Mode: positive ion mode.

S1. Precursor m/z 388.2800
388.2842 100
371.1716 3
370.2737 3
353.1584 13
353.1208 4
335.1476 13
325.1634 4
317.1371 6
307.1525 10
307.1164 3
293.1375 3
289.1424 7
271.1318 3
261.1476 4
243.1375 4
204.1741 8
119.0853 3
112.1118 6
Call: By mass alone: 119.0853 C9H11+, 112.1118 C7H14N+. Retention time: 5.3 min.

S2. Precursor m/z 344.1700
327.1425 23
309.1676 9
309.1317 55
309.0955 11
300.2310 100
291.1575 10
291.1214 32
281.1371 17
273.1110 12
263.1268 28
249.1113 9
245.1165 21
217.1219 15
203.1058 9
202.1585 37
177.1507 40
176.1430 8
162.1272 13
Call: Composition C16H26NO7+; not identified further. Retention time: 4.7 min.
Fragment ions: 327.1425: C16H23O7+ loss of NH3; 309.1317: C16H21O6+ loss of H2O + NH3; 291.1214: C16H19O5+ loss of 2 H2O + NH3; 281.1371: C15H21O5+ loss of CH5NO2; 273.1110: C16H17O4+ loss of H9NO3; 263.1268: C15H19O4+ loss of CH7NO3; 249.1113: C14H17O4+ loss of C2H9NO3; 245.1165: C15H17O3+ loss of CH9NO4; 217.1219: C14H17O2+ loss of C2H9NO5; 203.1058: C13H15O2+ loss of C3H11NO5; 202.1585: C14H20N+ loss of C2H6O7; 177.1507: C12H19N+•; 176.1430: C12H18N+ loss of C4H8O7; 162.1272: C11H16N+ loss of C5H10O7

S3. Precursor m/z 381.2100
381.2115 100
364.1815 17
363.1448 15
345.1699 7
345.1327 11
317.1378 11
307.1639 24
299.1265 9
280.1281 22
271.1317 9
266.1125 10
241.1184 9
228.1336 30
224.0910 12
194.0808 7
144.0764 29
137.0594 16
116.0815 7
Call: Best ion formula, uncertain: C18H29N4O5+. Retention time: 4.5 min.
Fragment ions: 381.2115: C18H29N4O5+ (precursor); 307.1639: C16H23N2O4+ loss of C2H6N2O; 299.1265: C16H17N3O3+•; 280.1281: C13H18N3O4+ loss of C5H11NO; 266.1125: C12H16N3O4+ loss of C6H13NO; 241.1184: C11H17N2O4+ loss of C7H12N2O; 228.1336: C10H18N3O3+ loss of C8H11NO2; 224.0910: C11H14NO4+ loss of C7H15N3O; 194.0808: C10H12NO3+ loss of C8H17N3O2; 144.0764: C5H10N3O2+; 137.0594: C8H9O2+; 116.0815: C4H10N3O+

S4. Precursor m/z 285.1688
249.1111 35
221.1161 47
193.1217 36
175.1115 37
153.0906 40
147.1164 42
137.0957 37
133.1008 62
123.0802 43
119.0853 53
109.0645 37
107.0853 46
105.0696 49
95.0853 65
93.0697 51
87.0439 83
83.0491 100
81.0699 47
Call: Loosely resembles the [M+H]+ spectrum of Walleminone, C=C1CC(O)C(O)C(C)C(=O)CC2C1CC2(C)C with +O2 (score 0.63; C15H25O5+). Candidate ion formulas, none certain: C15H25O5+, score 0.63. Under C15H25O5+: assigned ions: 221.1161 C13H17O3+, 193.1217 C12H17O2+, 175.1115 C12H15O+, 153.0906 C9H13O2+, 147.1164 C11H15+, 137.0957 C9H13O+, 123.0802 C8H11O+, 119.0853 C9H11+, 109.0645 C7H9O+, 107.0853 C8H11+, 105.0696 C8H9+, 95.0853 C7H11+, 93.0697 C7H9+, 87.0439 C4H7O2+, 83.0491 C5H7O+, 81.0699 C6H9+. Retention time: 4.8 min.

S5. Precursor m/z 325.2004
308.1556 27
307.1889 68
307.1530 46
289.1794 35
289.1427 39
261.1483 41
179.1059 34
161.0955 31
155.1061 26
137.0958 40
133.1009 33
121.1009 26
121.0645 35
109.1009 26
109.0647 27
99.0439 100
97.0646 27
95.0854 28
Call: Likely formula C18H28O5 ([M+H]+, ion C18H29O5+). Retention time: 6.0 min.
Fragment ions: 307.1889: C18H27O4+ loss of H2O; 289.1794: C18H25O3+ loss of 2 H2O; 261.1483: C16H21O3+ loss of C2H8O2; 179.1059: C11H15O2+ loss of C7H14O3; 161.0955: C11H13O+ loss of C7H16O4; 155.1061: C9H15O2+ loss of C9H14O3; 137.0958: C9H13O+ loss of C9H16O4; 121.0645: C8H9O+; 109.1009: C8H13+; 109.0647: C7H9O+; 99.0439: C5H7O2+; 97.0646: C6H9O+; 95.0854: C7H11+

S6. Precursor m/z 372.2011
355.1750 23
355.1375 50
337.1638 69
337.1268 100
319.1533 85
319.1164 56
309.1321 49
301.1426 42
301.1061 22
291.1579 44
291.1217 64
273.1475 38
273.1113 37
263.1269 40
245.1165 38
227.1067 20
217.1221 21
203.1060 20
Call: Likely formula C18H26O7 ([M+NH4]+, ion C18H30NO7+). Retention time: 5.0 min.
Structure candidates for C18H26O7 [M+NH4]+, most likely first: CCOC(=O)CCC12CCC3C(C)CCC4CC(=O)OC(O1)C43OO2 0.14; something else 0.86
Fragment ions: 355.1750: C18H27O7+ loss of NH3; 337.1638: C18H25O6+ loss of H2O + NH3; 319.1533: C18H23O5+ loss of 2 H2O + NH3; 309.1321: C16H21O6+ loss of C2H9NO; 301.1426: C18H21O4+ loss of H9NO3; 291.1579: C17H23O4+ loss of CH7NO3; 291.1217: C16H19O5+ loss of C2H11NO2; 273.1475: C17H21O3+ loss of CH9NO4; 273.1113: C16H17O4+ loss of C2H13NO3; 263.1269: C15H19O4+ loss of C3H11NO3; 245.1165: C15H17O3+ loss of C3H13NO4; 227.1067: C15H15O2+ loss of C3H15NO5; 203.1060: C13H15O2+ loss of C5H15NO5

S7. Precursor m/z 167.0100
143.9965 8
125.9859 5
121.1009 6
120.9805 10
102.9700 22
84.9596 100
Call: Probably not a sample metabolite as such: calcium adduct ion, CaC3H8N2O2Na+. Retention time: 6.7 min.

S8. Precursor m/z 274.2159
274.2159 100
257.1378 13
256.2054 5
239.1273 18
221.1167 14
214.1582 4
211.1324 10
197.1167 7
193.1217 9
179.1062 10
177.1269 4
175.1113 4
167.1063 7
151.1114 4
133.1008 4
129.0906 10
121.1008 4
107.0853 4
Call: Losses from the precursor: H2O to 256.2054. By mass alone: 151.1114 C10H15O+, 107.0853 C8H11+. Retention time: 4.9 min.

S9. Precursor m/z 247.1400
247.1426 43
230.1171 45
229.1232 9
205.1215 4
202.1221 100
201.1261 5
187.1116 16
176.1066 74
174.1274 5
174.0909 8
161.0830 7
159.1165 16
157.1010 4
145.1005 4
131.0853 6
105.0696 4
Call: Unassigned. Retention time: 5.5 min.

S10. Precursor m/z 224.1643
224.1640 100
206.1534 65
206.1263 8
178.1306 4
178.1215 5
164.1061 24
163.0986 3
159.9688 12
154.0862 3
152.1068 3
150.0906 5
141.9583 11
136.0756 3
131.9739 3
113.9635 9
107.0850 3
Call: Likely formula C13H21NO2 ([M+H]+, ion C13H22NO2+). Retention time: 6.6 min.
Fragment ions: 224.1640: C13H22NO2+ (precursor); 206.1534: C13H20NO+ loss of H2O; 178.1215: C11H16NO+ loss of C2H6O; 164.1061: C10H14NO+ loss of C3H8O; 154.0862: C8H12NO2+ loss of C5H10; 152.1068: C9H14NO+ loss of C4H8O; 150.0906: C9H12NO+ loss of C4H10O; 136.0756: C8H10NO+ loss of C5H12O; 107.0850: C8H11+ loss of C5H11NO2

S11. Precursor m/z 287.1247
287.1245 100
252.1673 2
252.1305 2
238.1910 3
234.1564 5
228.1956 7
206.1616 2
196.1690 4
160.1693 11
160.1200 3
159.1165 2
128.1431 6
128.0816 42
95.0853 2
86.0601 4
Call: Best ion formula, uncertain: C15H20NaO4+. Retention time: 6.0 min.

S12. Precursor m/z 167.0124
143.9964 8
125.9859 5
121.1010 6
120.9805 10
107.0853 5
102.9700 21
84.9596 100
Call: Likely inorganic or metal-containing ion. Retention time: 6.3 min.

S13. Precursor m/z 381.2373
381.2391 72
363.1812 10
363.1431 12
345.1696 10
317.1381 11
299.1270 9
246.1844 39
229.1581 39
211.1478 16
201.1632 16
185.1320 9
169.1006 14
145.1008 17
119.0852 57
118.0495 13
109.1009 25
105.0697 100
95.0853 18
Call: Candidate ion formulas, none certain: C20H33N2O5+, score 0.33. By mass alone: 169.1006 C13H13+, 119.0852 C9H11+, 118.0495 C4H8NO3+, 109.1009 C8H13+, 105.0697 C8H9+, 95.0853 C7H11+. Retention time: 5.2 min.

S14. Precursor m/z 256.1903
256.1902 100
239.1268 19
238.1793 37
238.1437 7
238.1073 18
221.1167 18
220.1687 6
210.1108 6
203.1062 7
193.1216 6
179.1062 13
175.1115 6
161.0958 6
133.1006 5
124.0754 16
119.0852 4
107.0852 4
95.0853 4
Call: Best ion formula, uncertain: C14H26NO3+. Retention time: 4.4 min.
Fragment ions: 256.1902: C14H26NO3+ (precursor); 238.1793: C14H24NO2+ loss of H2O; 220.1687: C14H22NO+ loss of 2 H2O; 193.1216: C12H17O2+ loss of C2H9NO; 179.1062: C11H15O2+ loss of C3H11NO; 175.1115: C12H15O+ loss of C2H11NO2; 161.0958: C11H13O+ loss of C3H13NO2; 124.0754: C7H10NO+ loss of C7H16O2; 119.0852: C9H11+ loss of C5H15NO3; 107.0852: C8H11+ loss of C6H15NO3; 95.0853: C7H11+ loss of C7H15NO3

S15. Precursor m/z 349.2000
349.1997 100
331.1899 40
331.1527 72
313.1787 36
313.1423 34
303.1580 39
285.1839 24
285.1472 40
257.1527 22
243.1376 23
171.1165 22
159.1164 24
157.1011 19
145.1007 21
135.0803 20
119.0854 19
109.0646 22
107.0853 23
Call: Likely formula C20H28O5 ([M+H]+, ion C20H29O5+). Retention time: 6.3 min.
Fragment ions: 349.1997: C20H29O5+ (precursor); 331.1899: C20H27O4+ loss of H2O; 313.1787: C20H25O3+ loss of 2 H2O; 303.1580: C18H23O4+ loss of C2H6O; 285.1839: C19H25O2+ loss of CH2O2 + H2O; 285.1472: C18H21O3+ loss of C2H8O2; 257.1527: C17H21O2+ loss of C3H8O3; 243.1376: C16H19O2+ loss of C4H10O3; 171.1165: C13H15+ loss of C7H14O5; 159.1164: C12H15+ loss of C8H14O5; 157.1011: C12H13+ loss of C8H16O5; 135.0803: C9H11O+; 119.0854: C9H11+; 109.0646: C7H9O+; 107.0853: C8H11+

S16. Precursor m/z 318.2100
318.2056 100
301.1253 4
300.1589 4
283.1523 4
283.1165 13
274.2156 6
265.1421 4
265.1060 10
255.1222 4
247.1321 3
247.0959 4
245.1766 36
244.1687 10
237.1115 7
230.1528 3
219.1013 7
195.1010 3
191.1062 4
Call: Not annotated. Retention time: 4.0 min.

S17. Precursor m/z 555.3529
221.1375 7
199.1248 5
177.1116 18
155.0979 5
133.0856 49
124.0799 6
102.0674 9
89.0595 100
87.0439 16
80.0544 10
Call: Candidate ion formulas, none certain: C30H51O9+, score 0.26. By mass alone: 89.0595 C4H9O2+, 87.0439 C4H7O2+. Retention time: 5.6 min.

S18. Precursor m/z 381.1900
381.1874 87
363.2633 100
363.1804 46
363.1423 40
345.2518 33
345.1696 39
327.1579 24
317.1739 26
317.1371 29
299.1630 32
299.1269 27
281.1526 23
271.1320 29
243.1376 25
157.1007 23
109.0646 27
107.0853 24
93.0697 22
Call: Losses from the precursor: H2O to 363.1804, 2 H2O to 345.1696, 3 H2O to 327.1579, CH2O2 + H2O to 317.1739. By mass alone: 157.1007 C12H13+, 109.0646 C7H9O+, 107.0853 C8H11+, 93.0697 C7H9+. Retention time: 5.6 min.

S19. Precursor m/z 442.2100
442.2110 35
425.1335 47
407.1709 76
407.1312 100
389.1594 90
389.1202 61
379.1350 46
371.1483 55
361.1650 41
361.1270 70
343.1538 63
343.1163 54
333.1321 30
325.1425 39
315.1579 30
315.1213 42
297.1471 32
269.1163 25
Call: No annotation. Retention time: 4.5 min.

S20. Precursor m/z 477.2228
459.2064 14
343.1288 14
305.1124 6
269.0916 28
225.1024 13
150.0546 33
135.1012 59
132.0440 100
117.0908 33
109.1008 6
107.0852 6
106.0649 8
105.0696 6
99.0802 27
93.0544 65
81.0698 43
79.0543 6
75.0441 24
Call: Likely formula C24H32N2O8 ([M+H]+, ion C24H33N2O8+). Class: Benzene and substituted derivatives. Retention time: 6.6 min.
Fragment ions: 343.1288: C18H19N2O5+ loss of C6H14O3; 305.1124: C15H17N2O5+ loss of C9H16O3; 269.0916: C15H13N2O3+; 225.1024: C14H13N2O+; 150.0546: C8H8NO2+; 135.1012: C6H15O3+; 132.0440: C8H6NO+; 117.0908: C6H13O2+; 109.1008: C8H13+; 107.0852: C8H11+; 106.0649: C7H8N+; 105.0696: C8H9+; 99.0802: C6H11O+; 93.0544: C3H9O3+; 81.0698: C6H9+; 79.0543: C6H7+; 75.0441: C3H7O2+

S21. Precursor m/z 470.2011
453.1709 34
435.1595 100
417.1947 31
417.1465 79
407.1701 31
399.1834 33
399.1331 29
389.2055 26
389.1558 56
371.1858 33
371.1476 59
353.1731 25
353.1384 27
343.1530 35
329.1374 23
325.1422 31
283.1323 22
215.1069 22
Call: Likely formula C22H28O10 ([M+NH4]+, ion C22H32NO10+). Retention time: 5.3 min.

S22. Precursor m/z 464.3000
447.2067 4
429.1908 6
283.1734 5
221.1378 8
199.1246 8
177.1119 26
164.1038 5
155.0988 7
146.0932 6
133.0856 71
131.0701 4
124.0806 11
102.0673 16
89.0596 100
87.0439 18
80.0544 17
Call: Best ion formula, uncertain: C26H42NO6+. A better scan would help confirm this. Retention time: 6.0 min.
Fragment ions: 131.0701: C6H11O3+; 87.0439: C4H7O2+

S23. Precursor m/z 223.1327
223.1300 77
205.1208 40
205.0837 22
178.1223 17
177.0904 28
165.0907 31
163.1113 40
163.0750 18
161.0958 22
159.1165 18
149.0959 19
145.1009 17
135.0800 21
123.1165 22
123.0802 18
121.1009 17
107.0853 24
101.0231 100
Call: Losses from the precursor: C2H6O to 177.0904, C2H4O2 to 163.1113, CH2O2 + H2O to 159.1165. By mass alone: 163.1113 C11H15O+, 159.1165 C12H15+, 149.0959 C10H13O+, 135.0800 C9H11O+, 123.1165 C9H15+, 123.0802 C8H11O+, 107.0853 C8H11+, 101.0231 C4H5O3+. Retention time: 4.4 min.

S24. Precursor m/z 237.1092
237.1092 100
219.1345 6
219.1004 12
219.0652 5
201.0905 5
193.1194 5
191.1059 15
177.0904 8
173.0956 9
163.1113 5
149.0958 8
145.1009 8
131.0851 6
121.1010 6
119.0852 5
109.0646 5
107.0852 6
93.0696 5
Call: Best ion formula, uncertain: C11H18NaO4+. Retention time: 4.9 min.
Fragment ions: 237.1092: C11H18NaO4+ (precursor); 193.1194: C10H18NaO2+ loss of CO2; 177.0904: C11H13O2+ loss of H5NaO2; 163.1113: C11H15O+ loss of H3NaO3; 149.0958: C10H13O+ loss of CH5NaO3; 131.0851: C10H11+ loss of CH7NaO4; 119.0852: C9H11+ loss of C2H7NaO4; 109.0646: C7H9O+ loss of C4H9NaO3; 107.0852: C8H11+ loss of C3H7NaO4; 93.0696: C7H9+ loss of C4H9NaO4

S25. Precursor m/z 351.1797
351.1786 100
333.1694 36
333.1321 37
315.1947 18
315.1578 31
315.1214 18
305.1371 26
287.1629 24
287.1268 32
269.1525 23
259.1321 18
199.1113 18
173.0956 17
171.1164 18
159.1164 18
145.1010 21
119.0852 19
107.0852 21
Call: Likely formula C19H26O6 ([M+H]+, ion C19H27O6+). Retention time: 5.3 min.
Fragment ions: 351.1786: C19H27O6+ (precursor); 333.1694: C19H25O5+ loss of H2O; 315.1578: C19H23O4+ loss of 2 H2O; 305.1371: C17H21O5+ loss of C2H6O; 287.1629: C18H23O3+ loss of CH2O2 + H2O; 287.1268: C17H19O4+ loss of C2H8O2; 269.1525: C18H21O2+ loss of CH6O4; 259.1321: C16H19O3+ loss of C3H8O3; 199.1113: C14H15O+ loss of C5H12O5; 173.0956: C12H13O+ loss of C7H14O5; 171.1164: C13H15+ loss of C6H12O6; 159.1164: C12H15+ loss of C7H12O6; 119.0852: C9H11+; 107.0852: C8H11+
